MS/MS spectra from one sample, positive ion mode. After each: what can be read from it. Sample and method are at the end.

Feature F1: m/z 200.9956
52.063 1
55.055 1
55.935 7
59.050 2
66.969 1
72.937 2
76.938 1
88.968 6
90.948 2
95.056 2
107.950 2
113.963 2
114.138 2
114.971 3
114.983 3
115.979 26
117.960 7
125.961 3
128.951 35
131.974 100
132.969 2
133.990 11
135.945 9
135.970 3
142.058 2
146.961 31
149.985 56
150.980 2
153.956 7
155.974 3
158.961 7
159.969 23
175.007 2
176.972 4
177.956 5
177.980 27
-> Likely inorganic or metal-containing ion. Retention time: 6.3 min.

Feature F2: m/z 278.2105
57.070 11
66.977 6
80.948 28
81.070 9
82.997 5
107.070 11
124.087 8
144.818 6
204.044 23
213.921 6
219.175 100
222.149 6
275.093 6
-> Tentative composition C17H28NO2+. Retention time: 6.3 min.
Assigned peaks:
  222.149 C13H20NO2+ (C4H8 lost)
  219.175 C15H23O+ (C2H5NO lost)
  81.070 C6H9+
  57.070 C4H9+

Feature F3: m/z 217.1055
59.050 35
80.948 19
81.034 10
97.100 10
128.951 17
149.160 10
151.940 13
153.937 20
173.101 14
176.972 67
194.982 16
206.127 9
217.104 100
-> Likely inorganic or metal-containing ion. This scan alone may not settle the call. Retention time: 6.4 min.

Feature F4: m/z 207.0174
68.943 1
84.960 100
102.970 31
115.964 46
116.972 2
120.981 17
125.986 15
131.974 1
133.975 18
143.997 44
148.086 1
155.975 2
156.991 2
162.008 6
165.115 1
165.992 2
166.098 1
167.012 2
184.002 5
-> Likely inorganic or metal-containing ion. Retention time: 6.4 min.

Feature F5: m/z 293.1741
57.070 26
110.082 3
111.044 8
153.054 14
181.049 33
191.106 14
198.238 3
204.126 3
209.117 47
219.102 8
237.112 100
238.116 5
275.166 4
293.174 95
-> C17H25O4+; most likely C17H24O4 as [M+H]+. No structure assigned. This scan alone may not settle the call. Retention time: 6.4 min.
Assigned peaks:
  293.174 precursor
  237.112 C13H17O4+ (C4H8 lost)
  219.102 C13H15O3+ (C4H10O lost)
  209.117 C12H17O3+ (C5H8O lost)
  191.106 C12H15O2+
  181.049 C9H9O4+
  153.054 C8H9O3+
  111.044 C6H7O2+
  57.070 C4H9+

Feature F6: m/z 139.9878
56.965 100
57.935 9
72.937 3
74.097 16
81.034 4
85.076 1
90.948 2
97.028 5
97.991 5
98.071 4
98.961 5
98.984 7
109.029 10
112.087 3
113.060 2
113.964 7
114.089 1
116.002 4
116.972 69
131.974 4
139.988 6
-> Likely inorganic or metal-containing ion. This scan alone may not settle the call. Retention time: 6.4 min.

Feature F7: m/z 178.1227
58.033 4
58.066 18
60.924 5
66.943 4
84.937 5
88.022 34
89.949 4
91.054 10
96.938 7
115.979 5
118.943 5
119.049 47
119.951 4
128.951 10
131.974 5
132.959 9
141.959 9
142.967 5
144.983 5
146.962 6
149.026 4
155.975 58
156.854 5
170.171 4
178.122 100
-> The ion is C11H16NO+. This scan alone may not settle the call. Retention time: 6.4 min.

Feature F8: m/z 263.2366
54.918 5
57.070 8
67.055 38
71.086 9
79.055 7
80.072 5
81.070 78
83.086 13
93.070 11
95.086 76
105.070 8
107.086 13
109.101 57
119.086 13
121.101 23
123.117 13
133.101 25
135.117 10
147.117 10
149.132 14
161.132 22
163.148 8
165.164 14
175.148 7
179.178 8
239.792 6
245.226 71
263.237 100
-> The ion is C18H31O+. Class: Fatty Acyls. Retention time: 6.4 min.
Assigned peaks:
  263.237 precursor
  245.226 C18H29+ (H2O lost)
  175.148 C13H19+ (C5H12O lost)
  165.164 C12H21+ (C6H10O lost)
  163.148 C12H19+
  161.132 C12H17+
  149.132 C11H17+
  147.117 C11H15+
  135.117 C10H15+
  133.101 C10H13+
  123.117 C9H15+
  121.101 C9H13+
  119.086 C9H11+
  109.101 C8H13+
  107.086 C8H11+
  105.070 C8H9+
  95.086 C7H11+
  93.070 C7H9+
  83.086 C6H11+
  81.070 C6H9+
  79.055 C6H7+
  71.086 C5H11+
  67.055 C5H7+
  57.070 C4H9+

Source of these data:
Organism: Homo sapiens
Mass spectrometer: Q Exactive
Study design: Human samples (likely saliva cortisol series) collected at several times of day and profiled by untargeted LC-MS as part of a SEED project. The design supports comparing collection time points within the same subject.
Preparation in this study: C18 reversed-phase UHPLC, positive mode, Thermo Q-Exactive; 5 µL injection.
Time: waking
Method: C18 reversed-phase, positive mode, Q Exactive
Study: SEED - - part 1 Jan 2018
